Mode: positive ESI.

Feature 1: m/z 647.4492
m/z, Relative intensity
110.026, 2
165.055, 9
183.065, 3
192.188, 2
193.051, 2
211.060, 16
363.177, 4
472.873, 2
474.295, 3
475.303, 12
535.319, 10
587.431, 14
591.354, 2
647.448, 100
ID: Likely formula C36H64O8 ([M+Na]+, ion C36H64NaO8+). Retention time: 395 s.
Fragment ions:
647.448 C36H64NaO8+ precursor
475.303 C26H44NaO6+ (C10H20O2 lost)
474.295 C26H43NaO6+•
363.177 C18H28NaO6+
211.060 C10H11O5+
193.051 C10H9O4+
183.065 C9H11O4+
165.055 C9H9O3+

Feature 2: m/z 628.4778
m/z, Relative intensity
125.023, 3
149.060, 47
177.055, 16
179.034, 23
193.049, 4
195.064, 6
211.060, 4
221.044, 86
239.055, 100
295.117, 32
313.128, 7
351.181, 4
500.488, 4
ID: Likely formula C35H62O8 ([M+NH4]+, ion C35H66NO8+). Retention time: 382 s.
Fragment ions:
313.128 C15H21O7+
295.117 C15H19O6+
239.055 C11H11O6+
221.044 C11H9O5+
195.064 C10H11O4+
179.034 C9H7O4+
177.055 C10H9O3+
149.060 C9H9O2+

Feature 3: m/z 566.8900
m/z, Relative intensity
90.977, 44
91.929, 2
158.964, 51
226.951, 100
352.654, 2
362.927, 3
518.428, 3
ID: Reads as inorganic or metal-containing ion. Retention time: 390 s.

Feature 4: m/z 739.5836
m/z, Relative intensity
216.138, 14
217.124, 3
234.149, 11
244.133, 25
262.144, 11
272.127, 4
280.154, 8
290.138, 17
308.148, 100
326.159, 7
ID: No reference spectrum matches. Candidate ion formulas, none certain: C42H79N2O8+ (98% of fragment height). Retention time: 392 s.

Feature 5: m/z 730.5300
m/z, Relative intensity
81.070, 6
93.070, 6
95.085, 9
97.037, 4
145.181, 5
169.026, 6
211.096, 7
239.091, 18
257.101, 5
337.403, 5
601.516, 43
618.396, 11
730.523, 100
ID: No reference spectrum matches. No confident formula. Small ions: 95.085 C7H11+, 93.070 C7H9+, 81.070 C6H9+. Retention time: 382 s.

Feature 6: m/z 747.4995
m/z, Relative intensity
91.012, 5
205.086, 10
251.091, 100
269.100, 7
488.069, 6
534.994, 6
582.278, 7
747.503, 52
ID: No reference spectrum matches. Candidate ion formulas, none certain: C41H72NaO10+ (62% of fragment height). Retention time: 398 s.

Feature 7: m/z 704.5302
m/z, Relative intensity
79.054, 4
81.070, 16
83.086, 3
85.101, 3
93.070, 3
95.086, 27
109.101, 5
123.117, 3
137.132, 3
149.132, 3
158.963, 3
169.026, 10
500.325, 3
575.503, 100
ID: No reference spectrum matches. No confident formula. Small ions: 95.086 C7H11+, 81.070 C6H9+. Retention time: 394 s.

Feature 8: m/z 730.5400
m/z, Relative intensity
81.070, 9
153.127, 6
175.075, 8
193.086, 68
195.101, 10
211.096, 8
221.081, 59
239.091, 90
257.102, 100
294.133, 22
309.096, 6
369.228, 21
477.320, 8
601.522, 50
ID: Ion formula probably C40H77NO8P+. This scan alone may not settle the call. Retention time: 385 s.
Fragment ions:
601.522 C39H69O4+ (CH8NO4P lost)
294.133 C15H20NO5+
239.091 C12H15O5+
221.081 C12H13O4+
211.096 C11H15O4+
195.101 C11H15O3+
193.086 C11H13O3+
175.075 C11H11O2+
153.127 C10H17O+
81.070 C6H9+

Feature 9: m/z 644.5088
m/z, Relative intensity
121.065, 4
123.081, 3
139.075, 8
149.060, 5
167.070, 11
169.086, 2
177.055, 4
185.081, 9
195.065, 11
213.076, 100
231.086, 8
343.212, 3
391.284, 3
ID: Likely formula C36H66O8 ([M+NH4]+, ion C36H70NO8+). Retention time: 391 s.
Fragment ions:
231.086 C10H15O6+
213.076 C10H13O5+
195.065 C10H11O4+
185.081 C9H13O4+
177.055 C10H9O3+
167.070 C9H11O3+
149.060 C9H9O2+
139.075 C8H11O2+

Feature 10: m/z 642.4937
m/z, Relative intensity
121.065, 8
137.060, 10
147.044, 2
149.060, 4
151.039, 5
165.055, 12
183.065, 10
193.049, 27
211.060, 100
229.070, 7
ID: [M+NH4]+ of C36H64O8; a weak lead is 4,6-bis(tridecoxycarbonyl)cyclohexane-1,3-dicarboxylic acid, CCCCCCCCCCCCCOC(=O)C1CC(C(=O)OCCCCCCCCCCCCC)C(C(=O)O)CC1C(=O)O or something close to it. Class: Carboxylic acids and derivatives. Retention time: 394 s.
Fragment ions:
229.070 C10H13O6+
211.060 C10H11O5+
193.049 C10H9O4+
183.065 C9H11O4+
165.055 C9H9O3+
151.039 C8H7O3+
149.060 C9H9O2+
137.060 C8H9O2+
121.065 C8H9O+

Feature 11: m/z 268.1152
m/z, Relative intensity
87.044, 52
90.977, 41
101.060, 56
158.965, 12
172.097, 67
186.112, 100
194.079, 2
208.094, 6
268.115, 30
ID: Likely formula C11H19NO5 ([M+Na]+, ion C11H19NNaO5+). Another ion of the same compound would help confirm this. Retention time: 387 s.
Fragment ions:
268.115 C11H19NNaO5+ precursor
208.094 C9H15NNaO3+ (C2H4O2 lost)
186.112 C9H16NO3+ (C2H3NaO2 lost)
172.097 C8H14NO3+ (C3H5NaO2 lost)
101.060 C5H9O2+ (C6H10NNaO3 lost)
87.044 C4H7O2+ (C7H12NNaO3 lost)

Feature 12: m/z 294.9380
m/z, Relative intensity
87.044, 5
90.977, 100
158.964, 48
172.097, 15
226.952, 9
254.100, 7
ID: Reads as inorganic or metal-containing ion. Retention time: 389 s.

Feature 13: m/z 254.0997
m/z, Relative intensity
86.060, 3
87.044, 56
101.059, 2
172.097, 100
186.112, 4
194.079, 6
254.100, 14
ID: [M+Na]+ of C10H17NO5; best candidate, uncertain: 2-[acetyl(2-acetyloxyethyl)amino]ethyl acetate, CC(=O)OCCN(CCOC(C)=O)C(C)=O. Class: Carboxylic acids and derivatives. Retention time: 382 s.
Fragment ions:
254.100 C10H17NNaO5+ precursor
194.079 C8H13NNaO3+ (C2H4O2 lost)
172.097 C8H14NO3+ (C2H3NaO2 lost)
87.044 C4H7O2+ (C6H10NNaO3 lost)
Ranked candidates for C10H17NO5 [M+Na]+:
2-[acetyl(2-acetyloxyethyl)amino]ethyl acetate, CC(=O)OCCN(CCOC(C)=O)C(C)=O: 65%
something else: 35%

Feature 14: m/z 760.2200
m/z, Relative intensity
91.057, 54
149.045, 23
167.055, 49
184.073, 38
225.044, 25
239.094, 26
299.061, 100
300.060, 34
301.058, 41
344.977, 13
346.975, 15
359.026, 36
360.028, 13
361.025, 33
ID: Reads as siloxane background ion. Retention time: 385 s.

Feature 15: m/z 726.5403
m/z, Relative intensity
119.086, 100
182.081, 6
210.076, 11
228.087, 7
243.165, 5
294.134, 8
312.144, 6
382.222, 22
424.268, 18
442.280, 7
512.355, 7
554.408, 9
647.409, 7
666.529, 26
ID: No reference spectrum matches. Candidate ion formulas, none certain: C39H78NNaO7P+ (78% of fragment height). Small ions: 119.086 C9H11+. Retention time: 395 s.

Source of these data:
Instrument: Q-Exactive
Run type: blank
Dataset: Corn Time Laps II
MassIVE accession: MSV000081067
